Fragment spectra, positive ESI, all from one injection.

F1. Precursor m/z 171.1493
1) 55.0550 [1274] <C4H7+>
2) 72.0450 [8564] <C3H6NO+ (loss of C6H13N)>
3) 83.0861 [2771] <C6H11+ (loss of C3H8N2O)>
4) 89.0715 [9999] <C3H9N2O+ (loss of C6H10)>
5) 171.1493 [8241] <C9H19N2O+ (precursor)>
Assignment: Ion C9H19N2O+, likely [M+H]+ of C9H18N2O; structure open. RT 8 s.
Chance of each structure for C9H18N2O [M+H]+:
- 3-Cyclohexyl-1,1-dimethylurea, CN(C)C(=O)NC1CCCCC1 (14%)
- none of these (86%)

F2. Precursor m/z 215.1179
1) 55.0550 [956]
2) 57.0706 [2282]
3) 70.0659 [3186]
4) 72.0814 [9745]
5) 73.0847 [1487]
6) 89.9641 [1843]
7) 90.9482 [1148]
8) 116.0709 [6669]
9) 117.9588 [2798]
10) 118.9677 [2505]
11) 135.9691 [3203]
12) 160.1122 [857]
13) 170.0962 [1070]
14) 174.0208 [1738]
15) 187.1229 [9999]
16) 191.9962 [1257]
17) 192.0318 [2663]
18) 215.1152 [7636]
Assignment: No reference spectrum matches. No confident formula. Neutral losses: CO to 187.1229, CH3NO to 170.0962. Fragments with one fitting formula: 170.0962 C12H12N+, 160.1122 C11H14N+. RT 31 s.

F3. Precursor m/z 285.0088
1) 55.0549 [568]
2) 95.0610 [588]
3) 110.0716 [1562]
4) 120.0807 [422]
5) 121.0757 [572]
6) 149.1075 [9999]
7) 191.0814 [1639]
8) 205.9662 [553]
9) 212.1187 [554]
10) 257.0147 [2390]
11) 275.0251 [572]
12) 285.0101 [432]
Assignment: Reads as inorganic or metal-containing ion. A better scan would help confirm this. RT 32 s.

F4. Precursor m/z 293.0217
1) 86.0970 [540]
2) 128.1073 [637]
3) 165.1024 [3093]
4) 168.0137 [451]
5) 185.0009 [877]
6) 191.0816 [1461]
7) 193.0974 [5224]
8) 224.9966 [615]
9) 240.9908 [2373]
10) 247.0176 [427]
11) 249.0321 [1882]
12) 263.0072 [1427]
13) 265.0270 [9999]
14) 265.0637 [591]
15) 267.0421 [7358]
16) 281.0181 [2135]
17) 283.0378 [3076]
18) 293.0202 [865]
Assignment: Probably not a sample metabolite as such: calcium adduct ion, CaC8H14N2O5Cl+. RT 33 s.

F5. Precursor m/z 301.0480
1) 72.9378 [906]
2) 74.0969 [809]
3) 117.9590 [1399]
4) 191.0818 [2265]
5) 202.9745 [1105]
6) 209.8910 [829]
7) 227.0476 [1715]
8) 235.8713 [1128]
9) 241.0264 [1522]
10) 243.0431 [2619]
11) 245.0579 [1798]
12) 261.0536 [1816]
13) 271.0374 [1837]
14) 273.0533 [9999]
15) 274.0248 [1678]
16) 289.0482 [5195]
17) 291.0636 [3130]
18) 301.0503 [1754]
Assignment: Probably not a sample metabolite as such: iron adduct ion, FeC10H17N2O5+. RT 34 s.

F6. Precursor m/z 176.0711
1) 130.0653 [9999] <C9H8N+ (loss of CH2O2)>
2) 134.0714 [524]
3) 135.0639 [946]
4) 148.0754 [858] <C9H10NO+ (loss of CO)>
5) 148.0869 [3414]
6) 152.9387 [478]
7) 158.0601 [6997] <C10H8NO+ (loss of H2O)>
8) 159.0554 [407]
9) 176.0702 [7225] <C10H10NO2+ (precursor)>
Assignment: Tentative composition C10H10NO2+. The call may need more than this one scan. RT 36 s.

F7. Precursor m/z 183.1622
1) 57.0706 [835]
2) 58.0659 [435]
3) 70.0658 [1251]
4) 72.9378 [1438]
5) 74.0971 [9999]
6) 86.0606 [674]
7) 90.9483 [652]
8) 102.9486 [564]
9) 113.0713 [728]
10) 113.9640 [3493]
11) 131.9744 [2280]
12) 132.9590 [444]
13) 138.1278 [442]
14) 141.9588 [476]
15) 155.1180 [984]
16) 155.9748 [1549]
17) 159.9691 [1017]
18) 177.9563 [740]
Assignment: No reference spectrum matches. No confident formula. RT 38 s.

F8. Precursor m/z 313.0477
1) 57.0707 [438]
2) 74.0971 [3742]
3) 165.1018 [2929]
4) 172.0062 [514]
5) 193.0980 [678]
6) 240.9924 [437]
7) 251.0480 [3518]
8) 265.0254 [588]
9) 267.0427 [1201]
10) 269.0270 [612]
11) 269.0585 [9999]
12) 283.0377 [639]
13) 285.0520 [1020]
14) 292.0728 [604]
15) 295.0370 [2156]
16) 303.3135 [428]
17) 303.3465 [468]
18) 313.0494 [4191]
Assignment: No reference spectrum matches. No confident formula. Neutral losses: H2O to 295.0370, CO to 285.0520, CO2 to 269.0585, CH2O2 to 267.0427. RT 45 s.

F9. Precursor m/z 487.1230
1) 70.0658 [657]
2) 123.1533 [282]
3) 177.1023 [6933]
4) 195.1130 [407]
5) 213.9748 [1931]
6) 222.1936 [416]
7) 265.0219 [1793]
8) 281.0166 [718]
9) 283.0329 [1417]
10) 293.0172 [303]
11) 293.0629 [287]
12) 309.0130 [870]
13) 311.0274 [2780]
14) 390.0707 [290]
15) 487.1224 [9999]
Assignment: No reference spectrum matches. Ranked ion formulas (unconfirmed): C21H25N2NaO8P+ (score 0.11, explains 82%). RT 48 s.

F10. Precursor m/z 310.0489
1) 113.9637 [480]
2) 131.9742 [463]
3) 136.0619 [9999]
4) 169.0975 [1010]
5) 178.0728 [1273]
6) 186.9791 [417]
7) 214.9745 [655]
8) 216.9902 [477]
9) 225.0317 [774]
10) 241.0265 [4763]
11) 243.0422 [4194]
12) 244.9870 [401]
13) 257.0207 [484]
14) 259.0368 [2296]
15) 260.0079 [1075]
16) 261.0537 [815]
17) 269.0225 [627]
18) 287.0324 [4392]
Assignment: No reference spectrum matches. No confident formula. RT 54 s.

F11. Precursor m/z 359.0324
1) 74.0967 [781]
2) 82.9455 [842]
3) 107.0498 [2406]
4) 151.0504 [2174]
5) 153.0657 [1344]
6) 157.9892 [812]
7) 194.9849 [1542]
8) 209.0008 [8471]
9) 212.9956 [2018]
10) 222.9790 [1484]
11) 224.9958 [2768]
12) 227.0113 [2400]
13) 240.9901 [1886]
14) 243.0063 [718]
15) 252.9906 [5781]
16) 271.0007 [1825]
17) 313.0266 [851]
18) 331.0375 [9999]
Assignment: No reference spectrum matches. No confident formula. Neutral losses: CO to 331.0375. Fragments with one fitting formula: 153.0657 C7H9N2O2+, 107.0498 C7H7O+, 74.0967 C4H12N+. RT 54 s.

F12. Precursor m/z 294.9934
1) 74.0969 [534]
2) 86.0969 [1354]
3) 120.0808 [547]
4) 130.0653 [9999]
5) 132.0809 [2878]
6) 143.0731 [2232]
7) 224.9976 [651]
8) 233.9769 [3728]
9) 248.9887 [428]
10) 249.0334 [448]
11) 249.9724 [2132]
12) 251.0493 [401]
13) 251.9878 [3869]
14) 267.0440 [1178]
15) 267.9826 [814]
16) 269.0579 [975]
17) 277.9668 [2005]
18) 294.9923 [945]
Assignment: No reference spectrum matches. No confident formula. Neutral losses: NH3 to 277.9668, HNCO to 251.9878, CH3NO to 249.9724. Fragments with one fitting formula: 86.0969 C5H12N+, 74.0969 C4H12N+. RT 57 s.

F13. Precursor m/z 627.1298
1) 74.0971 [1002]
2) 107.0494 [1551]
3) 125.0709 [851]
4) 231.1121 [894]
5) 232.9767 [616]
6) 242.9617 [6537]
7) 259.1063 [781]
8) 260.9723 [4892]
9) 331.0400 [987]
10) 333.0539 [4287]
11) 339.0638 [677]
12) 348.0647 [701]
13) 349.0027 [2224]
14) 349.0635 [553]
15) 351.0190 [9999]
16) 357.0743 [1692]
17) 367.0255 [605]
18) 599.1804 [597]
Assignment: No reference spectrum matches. No confident formula. Fragments with one fitting formula: 125.0709 C6H9N2O+, 107.0494 C7H7O+. RT 59 s.

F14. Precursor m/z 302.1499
1) 70.0658 [6899] <C4H8N+>
2) 76.0974 [410]
3) 98.0605 [2467] <C5H8NO+>
4) 107.0492 [1600] <C7H7O+>
5) 119.0490 [492] <C8H7O+>
6) 136.0757 [9999] <C8H10NO+>
7) 139.0861 [489] <C7H11N2O+>
8) 155.0815 [1010] <C7H11N2O2+>
9) 218.2699 [1506]
10) 233.1281 [604] <C13H17N2O2+ (loss of C3H3NO)>
11) 261.1237 [9101] <C14H17N2O3+ (loss of C2H3N)>
Assignment: Tentative composition C16H20N3O3+. RT 60 s.

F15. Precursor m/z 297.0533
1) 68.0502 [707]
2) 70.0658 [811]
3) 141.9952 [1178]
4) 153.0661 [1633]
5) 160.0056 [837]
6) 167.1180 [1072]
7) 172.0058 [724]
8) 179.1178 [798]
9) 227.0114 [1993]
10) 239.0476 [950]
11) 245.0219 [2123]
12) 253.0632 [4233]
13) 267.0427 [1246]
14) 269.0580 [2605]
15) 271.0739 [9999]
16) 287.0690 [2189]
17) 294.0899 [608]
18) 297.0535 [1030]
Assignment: Probably not a sample metabolite as such: iron adduct ion, FeC11H17N2O4+. RT 62 s.

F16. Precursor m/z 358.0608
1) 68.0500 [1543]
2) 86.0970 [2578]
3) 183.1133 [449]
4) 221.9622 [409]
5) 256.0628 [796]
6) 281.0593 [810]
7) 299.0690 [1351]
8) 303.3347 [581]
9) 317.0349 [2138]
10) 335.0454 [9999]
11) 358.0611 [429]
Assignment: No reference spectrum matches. No confident formula. Fragments with one fitting formula: 86.0970 C5H12N+, 68.0500 C4H6N+. Commonly read as 86.0970 (leucine or isoleucine immonium), though other structures fit. RT 73 s.

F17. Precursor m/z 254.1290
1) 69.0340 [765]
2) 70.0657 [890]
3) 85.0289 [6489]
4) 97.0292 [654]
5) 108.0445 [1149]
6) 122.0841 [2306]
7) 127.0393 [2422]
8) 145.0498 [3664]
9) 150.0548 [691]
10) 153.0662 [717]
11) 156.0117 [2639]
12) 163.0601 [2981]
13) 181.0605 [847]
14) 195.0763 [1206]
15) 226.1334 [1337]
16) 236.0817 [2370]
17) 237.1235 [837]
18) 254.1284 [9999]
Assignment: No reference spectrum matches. No confident formula. Neutral losses: CO to 226.1334. Fragments with one fitting formula: 108.0445 C6H6NO+, 70.0657 C4H8N+, 69.0340 C4H5O+. RT 74 s.

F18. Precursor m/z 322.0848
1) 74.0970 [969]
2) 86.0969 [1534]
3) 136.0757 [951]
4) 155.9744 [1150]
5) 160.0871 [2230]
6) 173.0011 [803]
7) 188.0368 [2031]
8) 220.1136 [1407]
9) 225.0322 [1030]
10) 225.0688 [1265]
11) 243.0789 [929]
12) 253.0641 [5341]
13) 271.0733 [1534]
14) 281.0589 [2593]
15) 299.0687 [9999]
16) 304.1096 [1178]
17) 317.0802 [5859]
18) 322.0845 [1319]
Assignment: Probably not a sample metabolite as such: iron adduct ion, FeC13H20N3O3+. RT 82 s.

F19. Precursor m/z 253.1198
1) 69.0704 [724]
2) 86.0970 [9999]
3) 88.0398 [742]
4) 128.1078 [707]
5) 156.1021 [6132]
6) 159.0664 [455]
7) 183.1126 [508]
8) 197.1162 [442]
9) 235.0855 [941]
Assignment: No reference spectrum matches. No confident formula. Fragments with one fitting formula: 156.1021 C8H14NO2+, 88.0398 C3H6NO2+, 86.0970 C5H12N+, 69.0704 C5H9+. Commonly read as 86.0970 (leucine or isoleucine immonium), though other structures fit. RT 83 s.

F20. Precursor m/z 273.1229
1) 51.9408 [412]
2) 91.0549 [435] <C7H7+>
3) 114.0663 [746]
4) 121.0650 [846] <C8H9O+>
5) 126.0552 [713] <C6H8NO2+>
6) 140.0705 [672] <C7H10NO2+>
7) 141.0782 [1775]
8) 182.0834 [672] <C12H10N2+•>
9) 195.0921 [5170] <C13H11N2+ (loss of C2H6O3)>
10) 209.1079 [638] <C14H13N2+ (loss of CH2O2 + H2O)>
11) 211.0875 [492] <C13H11N2O+ (loss of C2H6O2)>
12) 218.8677 [477]
13) 227.0464 [470]
14) 230.0249 [429]
15) 237.1018 [1272] <C15H13N2O+ (loss of 2 H2O)>
16) 255.1128 [4477] <C15H15N2O2+ (loss of H2O)>
17) 255.1446 [522]
18) 273.1233 [9999] <C15H17N2O3+ (precursor)>
Assignment: Tentative composition C15H17N2O3+. RT 85 s.
Chance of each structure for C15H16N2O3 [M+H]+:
- 4-(9H-Pyrido[3,4-b]indol-1-yl)-1,2,4-butanetriol, OCC(O)CC(O)c1nccc2c1[nH]c1ccccc12 (41%)
- none of these (59%)

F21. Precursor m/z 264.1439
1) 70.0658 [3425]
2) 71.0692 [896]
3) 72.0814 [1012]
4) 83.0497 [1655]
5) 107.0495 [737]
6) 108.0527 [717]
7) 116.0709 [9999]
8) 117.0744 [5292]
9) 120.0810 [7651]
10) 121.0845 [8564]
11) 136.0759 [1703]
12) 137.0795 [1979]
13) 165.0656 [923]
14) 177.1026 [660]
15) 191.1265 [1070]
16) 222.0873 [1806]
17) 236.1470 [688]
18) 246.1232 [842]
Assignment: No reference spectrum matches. No confident formula. Fragments with one fitting formula: 116.0709 C5H10NO2+, 107.0495 C7H7O+, 83.0497 C5H7O+. RT 86 s.

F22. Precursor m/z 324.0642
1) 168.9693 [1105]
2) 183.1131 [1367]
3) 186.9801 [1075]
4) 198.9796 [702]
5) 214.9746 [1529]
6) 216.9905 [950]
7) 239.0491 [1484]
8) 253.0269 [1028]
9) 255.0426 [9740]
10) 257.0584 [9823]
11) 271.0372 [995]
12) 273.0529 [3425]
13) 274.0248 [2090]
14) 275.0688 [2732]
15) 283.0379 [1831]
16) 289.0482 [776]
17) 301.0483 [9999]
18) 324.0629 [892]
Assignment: Probably not a sample metabolite as such: iron adduct ion, FeC12H18N3O4+. RT 88 s.

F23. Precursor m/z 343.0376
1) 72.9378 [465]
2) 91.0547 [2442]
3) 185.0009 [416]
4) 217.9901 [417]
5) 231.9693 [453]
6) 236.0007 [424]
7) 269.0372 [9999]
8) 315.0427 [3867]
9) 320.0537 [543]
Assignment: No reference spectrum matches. No confident formula. Neutral losses: CO to 315.0427, C2H2O3 to 269.0372. Fragments with one fitting formula: 91.0547 C7H7+. Commonly read as 91.0547 (benzyl or tropylium), though other structures fit. RT 88 s.

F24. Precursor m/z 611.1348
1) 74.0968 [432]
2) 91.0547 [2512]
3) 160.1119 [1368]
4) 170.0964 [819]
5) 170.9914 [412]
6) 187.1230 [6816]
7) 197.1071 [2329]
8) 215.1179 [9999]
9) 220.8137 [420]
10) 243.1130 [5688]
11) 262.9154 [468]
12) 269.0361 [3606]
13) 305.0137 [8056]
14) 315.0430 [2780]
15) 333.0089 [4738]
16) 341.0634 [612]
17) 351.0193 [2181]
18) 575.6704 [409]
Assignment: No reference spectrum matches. No confident formula. Fragments with one fitting formula: 170.0964 C12H12N+, 160.1119 C11H14N+, 91.0547 C7H7+. Commonly read as 91.0547 (benzyl or tropylium), though other structures fit. RT 89 s.

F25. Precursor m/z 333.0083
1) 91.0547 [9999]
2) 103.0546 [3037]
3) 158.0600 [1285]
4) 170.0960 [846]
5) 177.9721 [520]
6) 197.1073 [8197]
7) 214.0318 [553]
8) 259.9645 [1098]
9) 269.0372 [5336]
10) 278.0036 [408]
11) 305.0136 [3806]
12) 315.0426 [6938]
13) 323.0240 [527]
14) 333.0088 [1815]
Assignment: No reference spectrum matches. No confident formula. Neutral losses: CO to 305.0136. Fragments with one fitting formula: 103.0546 C8H7+, 91.0547 C7H7+. Commonly read as 91.0547 (benzyl or tropylium), though other structures fit. RT 89 s.

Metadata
Source: Bacillus subtilis
Treatment: untreated control
Project: ChemProp2-Xenobiotic Metabolism
Tags: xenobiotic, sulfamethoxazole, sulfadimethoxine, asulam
